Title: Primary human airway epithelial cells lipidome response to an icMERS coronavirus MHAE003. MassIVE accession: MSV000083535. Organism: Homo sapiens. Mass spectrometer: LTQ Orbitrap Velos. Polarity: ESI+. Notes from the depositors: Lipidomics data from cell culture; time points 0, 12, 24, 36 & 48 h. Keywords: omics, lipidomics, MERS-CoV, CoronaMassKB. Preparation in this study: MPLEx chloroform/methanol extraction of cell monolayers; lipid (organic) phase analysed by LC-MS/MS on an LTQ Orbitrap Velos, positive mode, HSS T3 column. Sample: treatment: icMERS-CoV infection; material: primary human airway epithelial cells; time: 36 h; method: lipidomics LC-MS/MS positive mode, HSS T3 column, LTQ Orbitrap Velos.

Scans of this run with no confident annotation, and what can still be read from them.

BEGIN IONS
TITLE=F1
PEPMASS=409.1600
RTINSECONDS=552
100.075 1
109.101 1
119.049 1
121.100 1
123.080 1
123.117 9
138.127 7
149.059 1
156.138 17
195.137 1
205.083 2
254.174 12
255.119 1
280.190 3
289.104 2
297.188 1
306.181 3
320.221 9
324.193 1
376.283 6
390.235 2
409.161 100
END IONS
By mass alone: 138.127 C9H16N+, 123.117 C9H15+, 109.101 C8H13+.

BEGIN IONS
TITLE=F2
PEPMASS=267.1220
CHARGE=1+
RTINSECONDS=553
91.054 3
95.049 3
95.085 4
107.049 17 C7H7O+
109.064 3
109.101 7 C8H13+
111.080 2
113.060 11 C6H9O2+
119.049 100 C8H7O+
121.101 4
123.080 4 C8H11O+
123.117 3
137.059 4
137.095 3
149.059 3
155.106 3
169.086 3
191.179 5
210.184 7
249.145 2
249.183 5
267.121 19 C14H19O5+ precursor
END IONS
Ion C14H19O5+, likely [M+H]+ of C14H18O5; structure open.

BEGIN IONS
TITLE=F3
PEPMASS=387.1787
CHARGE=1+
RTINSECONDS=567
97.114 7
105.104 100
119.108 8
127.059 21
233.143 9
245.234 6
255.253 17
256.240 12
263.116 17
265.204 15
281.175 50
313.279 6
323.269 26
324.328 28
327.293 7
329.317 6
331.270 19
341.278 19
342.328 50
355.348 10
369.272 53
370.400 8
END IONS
Ion formula probably C22H27O6+. A better scan would help confirm this. Much of the strong signal is not assigned to this ion.

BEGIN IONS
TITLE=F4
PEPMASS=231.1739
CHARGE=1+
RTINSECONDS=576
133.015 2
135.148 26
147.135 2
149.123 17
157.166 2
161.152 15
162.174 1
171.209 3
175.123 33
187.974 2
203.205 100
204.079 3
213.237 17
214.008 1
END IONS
Composition C16H23O+; not identified further. A better scan would help confirm this. Much of the strong signal is not assigned to this ion.

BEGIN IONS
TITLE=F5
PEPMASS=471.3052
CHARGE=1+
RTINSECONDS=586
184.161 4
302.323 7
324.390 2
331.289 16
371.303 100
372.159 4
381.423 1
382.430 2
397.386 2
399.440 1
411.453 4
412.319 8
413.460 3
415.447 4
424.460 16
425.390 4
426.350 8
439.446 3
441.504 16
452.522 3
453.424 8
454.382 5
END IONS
Ion formula probably C24H43N2O7+. A better scan would help confirm this.

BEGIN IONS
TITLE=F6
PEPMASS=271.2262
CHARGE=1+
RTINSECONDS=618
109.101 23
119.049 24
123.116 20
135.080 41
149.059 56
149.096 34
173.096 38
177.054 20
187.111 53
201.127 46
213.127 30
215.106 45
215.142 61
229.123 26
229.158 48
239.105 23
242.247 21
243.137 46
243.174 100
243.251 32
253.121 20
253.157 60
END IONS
By mass alone: 123.116 C9H15+, 109.101 C8H13+.

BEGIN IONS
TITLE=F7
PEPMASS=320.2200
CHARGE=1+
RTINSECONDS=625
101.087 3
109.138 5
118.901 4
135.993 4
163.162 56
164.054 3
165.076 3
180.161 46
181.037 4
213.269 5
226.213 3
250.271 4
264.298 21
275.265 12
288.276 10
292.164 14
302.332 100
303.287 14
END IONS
Composition C19H30NO3+; not identified further. A better scan would help confirm this.

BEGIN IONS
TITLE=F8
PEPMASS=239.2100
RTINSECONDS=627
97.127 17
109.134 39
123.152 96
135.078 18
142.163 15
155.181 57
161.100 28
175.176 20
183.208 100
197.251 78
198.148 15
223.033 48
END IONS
Composition C14H27N2O+; not identified further. A better scan would help confirm this. Much of the strong signal is not assigned to this ion.

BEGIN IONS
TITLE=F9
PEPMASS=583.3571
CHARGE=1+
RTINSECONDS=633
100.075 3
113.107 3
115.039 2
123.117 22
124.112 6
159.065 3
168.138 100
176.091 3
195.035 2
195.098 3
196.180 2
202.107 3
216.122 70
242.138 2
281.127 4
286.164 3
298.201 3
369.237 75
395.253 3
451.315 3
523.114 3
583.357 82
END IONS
Formula candidates: C30H51N2O9+ (score 0.13, explains 92%). By mass alone: 124.112 C8H14N+, 123.117 C9H15+.

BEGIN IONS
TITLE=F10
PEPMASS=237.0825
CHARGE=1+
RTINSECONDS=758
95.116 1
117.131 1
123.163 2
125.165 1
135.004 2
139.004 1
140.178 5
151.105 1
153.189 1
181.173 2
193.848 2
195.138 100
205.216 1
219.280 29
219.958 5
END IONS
Likely calcium adduct ion: CaC8H21O3S+. A better scan would help confirm this.

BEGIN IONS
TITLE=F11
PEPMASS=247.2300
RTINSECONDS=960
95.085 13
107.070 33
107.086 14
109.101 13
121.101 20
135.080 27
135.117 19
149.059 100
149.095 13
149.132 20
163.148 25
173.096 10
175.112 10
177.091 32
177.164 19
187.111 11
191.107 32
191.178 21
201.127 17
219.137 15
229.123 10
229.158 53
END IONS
Not annotated.

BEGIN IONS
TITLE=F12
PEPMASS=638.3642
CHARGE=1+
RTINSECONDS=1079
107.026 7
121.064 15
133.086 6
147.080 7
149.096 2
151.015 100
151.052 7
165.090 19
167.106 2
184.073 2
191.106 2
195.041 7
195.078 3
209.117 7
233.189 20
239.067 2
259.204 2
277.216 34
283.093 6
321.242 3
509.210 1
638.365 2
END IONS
Formula candidates: C30H57NO11P+ (score 0.19, explains 100%).

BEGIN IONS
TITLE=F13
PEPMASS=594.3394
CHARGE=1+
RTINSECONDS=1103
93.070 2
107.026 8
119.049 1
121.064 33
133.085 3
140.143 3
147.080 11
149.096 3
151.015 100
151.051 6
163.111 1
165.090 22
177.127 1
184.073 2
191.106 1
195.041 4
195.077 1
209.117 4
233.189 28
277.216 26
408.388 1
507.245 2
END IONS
Formula candidates: C28H53NO10P+ (score 0.31, explains 98%).

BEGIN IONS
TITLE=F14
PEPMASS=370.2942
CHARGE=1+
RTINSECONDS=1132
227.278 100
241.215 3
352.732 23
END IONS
Composition C21H40NO4+; not identified further. A better scan would help confirm this. Much of the strong signal is not assigned to this ion.

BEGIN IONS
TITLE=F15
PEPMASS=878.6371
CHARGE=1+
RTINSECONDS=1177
97.101 7 C7H13+
99.118 2
103.039 3
106.921 2
115.075 3
117.091 26 C6H13O2+
131.070 7 C6H11O3+
133.086 100 C6H13O3+
146.981 7
149.922 3
177.112 18 C8H17O4+
227.198 3
279.781 3
306.134 2
352.739 3
463.087 3
491.176 3
535.704 2
551.098 3
617.637 3
821.577 2
828.715 2
END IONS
Ion C43H92NO16+, likely [M+NH4]+ of C43H88O16; structure open.
Candidates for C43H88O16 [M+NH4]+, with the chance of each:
  CCCCCCCCCCCCCOCCOCCOCCOCCOCCOCCOCCOCCOCCOCCOCCOCCOCCOCCOCCO (23%)
  CC(C)CCCCCCCCCCOCCOCCOCCOCCOCCOCCOCCOCCOCCOCCOCCOCCOCCOCCOCCO (12%)
  something else (65%)

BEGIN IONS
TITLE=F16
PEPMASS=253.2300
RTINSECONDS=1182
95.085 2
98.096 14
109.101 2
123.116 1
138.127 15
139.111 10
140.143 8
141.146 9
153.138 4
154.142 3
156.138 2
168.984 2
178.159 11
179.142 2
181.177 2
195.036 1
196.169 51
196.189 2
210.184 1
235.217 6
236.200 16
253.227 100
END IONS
Unknown.

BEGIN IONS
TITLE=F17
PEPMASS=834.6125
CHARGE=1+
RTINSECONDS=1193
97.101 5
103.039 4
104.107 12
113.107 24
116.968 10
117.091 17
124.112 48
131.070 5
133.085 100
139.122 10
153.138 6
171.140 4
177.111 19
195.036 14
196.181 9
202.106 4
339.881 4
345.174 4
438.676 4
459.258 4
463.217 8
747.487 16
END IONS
By mass alone: 153.138 C9H17N2+, 139.122 C8H15N2+, 124.112 C8H14N+, 113.107 C6H13N2+, 104.107 C5H14NO+, 97.101 C7H13+.

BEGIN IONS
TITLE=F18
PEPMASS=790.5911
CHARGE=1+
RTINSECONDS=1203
95.085 2
97.101 6 C7H13+
99.117 2
104.107 3
109.101 2
111.117 5 C8H15+
113.132 2
117.091 16 C6H13O2+
123.117 1
131.070 7 C6H11O3+
133.086 100 C6H13O3+
135.102 2
161.116 2
175.096 4 C8H15O4+
177.112 23 C8H17O4+
183.210 1
184.073 8
221.138 3
265.252 2
271.263 2
352.283 2
605.548 27
END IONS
Ion C39H84NO14+, likely [M+NH4]+ of C39H80O14; structure open. Class: Organooxygen compounds.
Candidates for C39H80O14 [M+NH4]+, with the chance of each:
  CCCCCCCCCCCCCOCCOCCOCCOCCOCCOCCOCCOCCOCCOCCOCCOCCOCCO (29%)
  CC(C)CCCCCCCCCCOCCOCCOCCOCCOCCOCCOCCOCCOCCOCCOCCOCCOCCO (11%)
  something else (60%)

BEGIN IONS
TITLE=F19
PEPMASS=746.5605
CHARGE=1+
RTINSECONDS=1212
97.101 7 C7H13+
99.117 1
104.107 1
111.116 4 C8H15+
113.132 2
117.091 16 C6H13O2+
125.131 1
127.148 1
131.070 5 C6H11O3+
133.085 100 C6H13O3+
135.101 1
161.117 1
175.095 3
177.112 25 C8H17O4+
183.211 2
184.073 17 C9H12O4+•
221.138 3
227.200 1
227.236 1
271.263 3
END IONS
Tentatively CCCCCCCCCCCCCOCCOCCOCCOCCOCCOCCOCCOCCOCCOCCOCCOCCO or a related isomer (C37H76O13, [M+NH4]+). Class: Organooxygen compounds.
Candidates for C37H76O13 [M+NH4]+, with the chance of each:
  CCCCCCCCCCCCCOCCOCCOCCOCCOCCOCCOCCOCCOCCOCCOCCOCCO (35%)
  CC(C)CCCCCCCCCCOCCOCCOCCOCCOCCOCCOCCOCCOCCOCCOCCOCCO (6%)
  something else (59%)

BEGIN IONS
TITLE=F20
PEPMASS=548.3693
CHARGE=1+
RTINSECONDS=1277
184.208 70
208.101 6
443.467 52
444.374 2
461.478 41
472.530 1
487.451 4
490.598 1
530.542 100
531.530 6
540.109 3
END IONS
Ion formula probably C28H55NO7P+. Much of the strong signal is not assigned to this ion.

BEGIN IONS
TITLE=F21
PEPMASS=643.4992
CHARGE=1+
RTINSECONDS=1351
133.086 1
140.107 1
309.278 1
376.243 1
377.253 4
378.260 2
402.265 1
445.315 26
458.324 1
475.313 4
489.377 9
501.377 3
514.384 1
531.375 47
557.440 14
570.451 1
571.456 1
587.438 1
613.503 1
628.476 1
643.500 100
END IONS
Likely inorganic or metal-containing ion. A better scan would help confirm this.

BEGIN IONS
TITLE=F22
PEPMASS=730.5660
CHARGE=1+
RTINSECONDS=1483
97.101 8 C7H13+
99.117 2
111.117 5 C8H15+
117.091 13 C6H13O2+
125.132 1
131.070 6 C6H11O3+
133.085 100 C6H13O3+
135.101 2
171.137 3
175.096 2
177.111 25 C8H17O4+
184.073 27 C9H12O4+•
221.137 3
255.231 2
299.294 2
339.290 1
END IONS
Tentatively CCCCCCCCCCCCCCCOCCOCCOCCOCCOCCOCCOCCOCCOCCOCCOCCO or a related isomer (C37H76O12, [M+NH4]+). Class: Organooxygen compounds.
Candidates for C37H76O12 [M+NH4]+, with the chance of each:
  CCCCCCCCCCCCCCCOCCOCCOCCOCCOCCOCCOCCOCCOCCOCCOCCO (56%)
  something else (44%)
